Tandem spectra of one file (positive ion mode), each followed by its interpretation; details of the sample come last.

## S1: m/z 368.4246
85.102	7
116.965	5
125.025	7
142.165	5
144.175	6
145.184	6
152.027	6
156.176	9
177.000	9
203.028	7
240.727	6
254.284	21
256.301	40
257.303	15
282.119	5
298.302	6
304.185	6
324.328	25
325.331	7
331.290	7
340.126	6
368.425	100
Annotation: Ion C25H54N+, likely [M]+ of C25H54N; structure open. Elutes at 8.2 min.

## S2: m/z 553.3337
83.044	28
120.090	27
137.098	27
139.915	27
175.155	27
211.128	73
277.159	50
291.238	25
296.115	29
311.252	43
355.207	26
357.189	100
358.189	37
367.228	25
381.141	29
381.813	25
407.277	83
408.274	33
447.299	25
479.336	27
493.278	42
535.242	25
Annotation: Ion formula C28H50NaO9+; adduct and structure open. This scan alone may not settle the call. Elutes at 7.8 min.

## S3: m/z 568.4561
65.934	10
84.084	9
95.084	8
95.097	8
102.092	20 "C5H12NO+"
103.093	8
123.116	14 "C9H15+"
182.076	8
193.119	9
195.100	8 "C11H15O3+"
282.289	9
311.295	47 "C20H39O2+"
321.204	8
367.267	8
368.293	8
368.352	100 "C23H46NO2+"
369.354	41
370.200	8
394.363	10
396.242	7
510.345	8
568.457	35 "C33H62NO6+ (precursor)"
Annotation: Ion C33H62NO6+, likely [M+H]+ of C33H61NO6; structure open. This scan alone may not settle the call. Elutes at 8.5 min.
Possible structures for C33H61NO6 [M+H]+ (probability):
CCCCCCCCCCCCCCCCCC(=O)OCCN1C(C)(C)CC(OC(=O)CCC(=O)O)CC1(C)C (in silico) (18%)
not listed (82%)

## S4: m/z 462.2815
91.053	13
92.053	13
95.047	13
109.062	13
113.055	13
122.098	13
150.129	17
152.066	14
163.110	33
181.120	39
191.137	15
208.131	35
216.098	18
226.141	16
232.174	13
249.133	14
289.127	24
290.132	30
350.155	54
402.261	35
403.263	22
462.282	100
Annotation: Losses from the precursor: C2H4O2 to 402.261. Elutes at 7.9 min.

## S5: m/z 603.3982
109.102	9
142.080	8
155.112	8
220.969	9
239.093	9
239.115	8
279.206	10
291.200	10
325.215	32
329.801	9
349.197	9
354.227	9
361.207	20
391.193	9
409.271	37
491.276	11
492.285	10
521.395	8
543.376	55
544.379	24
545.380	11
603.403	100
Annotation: Losses from the precursor: C2H4O2 to 543.376. By mass alone: 109.102 C8H13+. Elutes at 8.8 min.

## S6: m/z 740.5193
95.088	15
109.106	15
120.967	61
135.111	14
145.998	14 "C2H6NNaO3P+"
164.009	100 "C2H8NNaO4P+"
277.053	15
351.307	16
401.996	14
415.227	15
436.305	28
441.241	14
486.246	18
577.517	18
579.532	21
599.499	59 "C37H68NaO4+ (C2H8NO4P lost)"
600.495	21
601.526	14
697.478	30 "C37H71NaO8P+ (C2H5N lost)"
698.480	17
737.453	21
740.523	69 "C39H76NNaO8P+ (precursor)"
Annotation: Ion C39H76NNaO8P+, likely [M+Na]+ of C39H76NO8P; structure open. Class: Glycerophospholipids. Elutes at 8.7 min.

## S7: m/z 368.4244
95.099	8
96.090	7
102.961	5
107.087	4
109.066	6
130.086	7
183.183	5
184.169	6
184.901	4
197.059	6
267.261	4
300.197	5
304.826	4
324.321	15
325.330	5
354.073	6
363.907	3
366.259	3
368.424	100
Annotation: Ion formula probably C25H54N+. This scan alone may not settle the call. Elutes at 9.3 min.

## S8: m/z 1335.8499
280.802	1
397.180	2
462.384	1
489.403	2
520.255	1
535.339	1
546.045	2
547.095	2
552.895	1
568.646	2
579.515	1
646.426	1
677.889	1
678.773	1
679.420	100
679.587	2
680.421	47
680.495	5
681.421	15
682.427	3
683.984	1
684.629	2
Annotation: Ion formula probably C78H120NaO16+. Another ion of the same compound would help confirm this. Much of the strong signal is not assigned to this ion. Elutes at 8.6 min.

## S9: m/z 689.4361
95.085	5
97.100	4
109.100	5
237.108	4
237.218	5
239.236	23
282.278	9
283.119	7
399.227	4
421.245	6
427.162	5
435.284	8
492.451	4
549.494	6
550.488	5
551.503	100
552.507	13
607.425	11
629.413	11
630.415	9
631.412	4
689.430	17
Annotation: Losses from the precursor: C2H4O2 to 629.413. By mass alone: 95.085 C7H11+. Elutes at 8.7 min.

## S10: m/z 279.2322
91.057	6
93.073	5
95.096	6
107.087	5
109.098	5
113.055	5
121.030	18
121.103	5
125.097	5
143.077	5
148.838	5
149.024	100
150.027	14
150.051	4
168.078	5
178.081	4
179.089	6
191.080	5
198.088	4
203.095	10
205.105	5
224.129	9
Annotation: Ion formula probably C18H31O2+. Much of the strong signal is not assigned to this ion. Elutes at 7.4 min.

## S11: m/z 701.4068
85.032	7
89.059	8 "C4H9O2+"
178.137	7
253.052	7 "C6H14NaO9+"
310.089	8
315.104	30
315.687	7
316.027	7
316.104	11
385.231	10
409.294	37
409.341	8 "C27H46NaO+"
410.293	24
503.243	10
504.247	10
506.794	9
531.274	14 "C24H44NaO11+ (C10H18O2 lost)"
555.349	20 "C28H52NaO9+ (C6H10O4 lost)"
556.364	7
557.287	9 "C26H46NaO11+ (C8H16O2 lost)"
564.504	9
701.406	100 "C34H62NaO13+ (precursor)"
Annotation: Ion formula probably C34H62NaO13+. Elutes at 7.6 min.
Possible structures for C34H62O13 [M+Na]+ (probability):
CCCCCCCCCC(CC(=O)O)OC(=O)CC(CCCCCCC)OC1OC(C)C(O)C(OC2OC(C)C(O)C(O)C2O)C1O (5%)
CCCCCCCCCC(CC(=O)O)OC(=O)CC(CCCCCCC)OC1OC(C)C(O)C(O)C1OC1OC(C)C(O)C(O)C1O (5%)
CCCCCCCCCC(CC(=O)O)OC(=O)CC(CCCCCCC)OC1OC(C)C(O)C(O)C1(O)C1OC(C)C(O)C(O)C1O (3%)
CCCCCCCC(CC(=O)OCC)OC(=O)CC(CCCCCCC)OC1OC(C)C(O)C(O)C1OC1OC(C)C(O)C(O)C1O (in silico) (3%)
not listed (84%)

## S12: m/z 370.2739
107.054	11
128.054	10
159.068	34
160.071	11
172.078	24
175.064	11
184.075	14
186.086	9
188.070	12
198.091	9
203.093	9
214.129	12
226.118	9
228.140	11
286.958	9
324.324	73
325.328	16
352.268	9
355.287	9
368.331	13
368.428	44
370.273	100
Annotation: Ion formula probably C24H36NO2+. Elutes at 8.0 min.

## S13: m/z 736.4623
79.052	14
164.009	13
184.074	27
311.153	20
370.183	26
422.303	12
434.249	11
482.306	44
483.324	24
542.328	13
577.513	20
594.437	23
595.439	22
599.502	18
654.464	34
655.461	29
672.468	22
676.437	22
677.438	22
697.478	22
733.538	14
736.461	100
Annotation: Losses from the precursor: C2H4O2 to 676.437, C2H8NO4P to 595.439. Elutes at 9.5 min.

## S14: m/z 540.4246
77.043	8
81.071	7
101.024	8 "C4H5O3+"
102.093	26
123.117	40 "C9H15+"
141.124	7
193.116	6
202.129	6
242.944	6
270.070	6
283.263	37 "C18H35O2+"
284.272	13
292.015	6
297.242	10 "C18H33O3+"
300.290	8 "C18H38NO2+"
302.295	7
340.322	100 "C21H42NO2+"
341.324	21
345.241	10
395.287	9
447.195	6
540.425	52 "C31H58NO6+ (precursor)"
Annotation: Ion formula probably C31H58NO6+. Elutes at 7.8 min.

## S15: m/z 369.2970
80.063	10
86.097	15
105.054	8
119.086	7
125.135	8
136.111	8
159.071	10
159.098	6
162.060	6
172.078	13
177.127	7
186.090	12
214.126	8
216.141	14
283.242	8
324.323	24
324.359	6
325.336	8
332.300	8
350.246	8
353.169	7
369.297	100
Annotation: By mass alone: 119.086 C9H11+, 105.054 C4H9O3+, 86.097 C5H12N+. Elutes at 8.6 min.

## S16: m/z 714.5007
95.087	15 "C7H11+"
97.101	10 "C7H13+"
109.108	8
134.015	7
137.056	10 "C6H10NaO2+"
164.010	18
235.131	7
239.237	7 "C16H31O+"
281.028	7
293.919	8
308.289	14 "C18H39NNaO+"
328.978	8
355.859	8
363.285	8 "C21H40NaO3+"
395.035	10
413.263	11 "C19H42O7P+"
551.515	13
576.503	17
577.517	100 "C35H70NaO4+ (C2H4NO4P lost)"
578.520	15
578.609	7
671.451	9
Annotation: Likely the lipid PE 32:0 (C37H74NO8P, [M+Na]+). Another ion of the same compound would help confirm this. Elutes at 7.6 min.

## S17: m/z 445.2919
109.930	2
110.069	2
175.073	2 "C9H12NaO2+"
218.127	2
234.090	2
234.963	2
277.105	5 "C13H18NaO5+ (C12H24 lost)"
312.299	2
313.223	2
333.167	18 "C17H26NaO5+ (C8H16 lost)"
333.718	2
334.176	3
346.232	2
360.229	2
381.293	2
389.230	18 "C21H34NaO5+ (C4H8 lost)"
390.230	4
391.234	3
402.395	2
427.930	2
443.252	2
445.292	100 "C25H42NaO5+ (precursor)"
Annotation: Ion formula probably C25H42NaO5+. Another ion of the same compound would help confirm this. Elutes at 9.0 min.

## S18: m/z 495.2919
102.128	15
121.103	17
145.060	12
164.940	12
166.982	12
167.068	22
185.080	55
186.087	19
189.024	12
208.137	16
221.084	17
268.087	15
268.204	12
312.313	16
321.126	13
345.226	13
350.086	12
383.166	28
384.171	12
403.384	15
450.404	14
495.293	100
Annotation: By mass alone: 145.060 C5H9N2O3+, 102.128 C6H16N+. Elutes at 8.3 min.

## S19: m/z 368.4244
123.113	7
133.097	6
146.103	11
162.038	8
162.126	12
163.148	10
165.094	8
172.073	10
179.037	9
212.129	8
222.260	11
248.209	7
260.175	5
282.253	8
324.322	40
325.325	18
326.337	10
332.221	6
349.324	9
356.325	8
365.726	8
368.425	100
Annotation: Ion formula probably C25H54N+. This scan alone may not settle the call. Elutes at 8.8 min.

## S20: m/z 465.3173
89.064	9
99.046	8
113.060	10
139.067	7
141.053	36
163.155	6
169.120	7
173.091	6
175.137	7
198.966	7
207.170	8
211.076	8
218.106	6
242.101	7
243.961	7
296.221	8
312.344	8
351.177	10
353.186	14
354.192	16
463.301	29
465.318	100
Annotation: By mass alone: 163.155 C6H19N4O+, 113.060 C6H9O2+. Elutes at 9.5 min.

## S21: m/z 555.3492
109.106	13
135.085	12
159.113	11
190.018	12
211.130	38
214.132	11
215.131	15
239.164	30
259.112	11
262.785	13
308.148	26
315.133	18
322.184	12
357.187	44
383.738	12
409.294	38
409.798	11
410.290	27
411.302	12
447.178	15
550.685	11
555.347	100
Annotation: Ion formula probably C28H52NaO9+. This scan alone may not settle the call. Elutes at 8.1 min.

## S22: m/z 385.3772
96.089	9
102.919	8
103.076	7 "C5H11O2+"
131.004	9
135.078	8
136.928	7
149.015	8
163.067	8
167.102	6
204.952	7
211.100	7
255.105	7
276.118	6
277.964	7
283.162	8
293.201	7
310.979	7
324.323	100 "C21H42NO+ (C2H7NO lost)"
324.383	8
325.327	12
326.329	14
327.077	14
Annotation: Ion formula probably C23H49N2O2+. This scan alone may not settle the call. Elutes at 7.7 min.

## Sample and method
Organism: Pseudomonas aeruginosa
Acquired on: maXis
Preparation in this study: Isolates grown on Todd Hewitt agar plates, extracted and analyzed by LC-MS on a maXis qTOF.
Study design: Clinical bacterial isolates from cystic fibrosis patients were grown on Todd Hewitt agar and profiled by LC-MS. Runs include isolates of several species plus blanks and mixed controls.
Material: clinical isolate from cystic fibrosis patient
Medium: Todd Hewitt agar
Study: CF Strains Todd Hewitt Agar
Keywords: Cystic fibrosis, bacterial isolates
Repository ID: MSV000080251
